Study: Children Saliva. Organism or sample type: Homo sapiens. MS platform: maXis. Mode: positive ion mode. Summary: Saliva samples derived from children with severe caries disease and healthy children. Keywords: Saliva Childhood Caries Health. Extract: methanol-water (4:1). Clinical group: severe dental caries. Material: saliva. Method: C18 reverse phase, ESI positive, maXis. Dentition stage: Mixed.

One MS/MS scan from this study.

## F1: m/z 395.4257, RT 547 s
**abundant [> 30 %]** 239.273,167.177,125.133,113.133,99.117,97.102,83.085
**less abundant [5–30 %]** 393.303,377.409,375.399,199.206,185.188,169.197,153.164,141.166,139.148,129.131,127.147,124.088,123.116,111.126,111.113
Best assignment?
Tentative composition C27H55O+.
Annotated peaks: m/z 83.085 C6H11+ | m/z 97.102 C7H13+ | m/z 99.117 C7H15+ | m/z 113.133 C8H17+ | m/z 123.116 C9H15+ | m/z 125.133 C9H17+ | m/z 127.147 C9H19+ | m/z 139.148 C10H19+ | m/z 153.164 C11H21+ | m/z 199.206 C13H27O+ loss of C14H28 | m/z 239.273 C17H35+ loss of C10H20O
Candidates, with the chance of each: 0.38 2-cyclohexyl-3,3,4,4,7,9,9,12-octamethyltridecan-1-ol, CC(C)CCC(C)(C)CC(C)CCC(C)(C)C(C)(C)C(CO)C1CCCCC1 as [M+H]+ | 0.06 heptacos-18-en-6-ol, CCCCCCCCC=CCCCCCCCCCCCC(O)CCCCC as [M+H]+ | 0.05 CCC(C)(CCCCCCC(C)C)COC1(C)CCCCCC(C(C)C)CC1 as [M+H]+ | 0.03 heptacosane-6,8-diol, CCCCCCCCCCCCCCCCCCCC(O)CC(O)CCCCC as [M+H-H2O]+ | 0.48 not listed
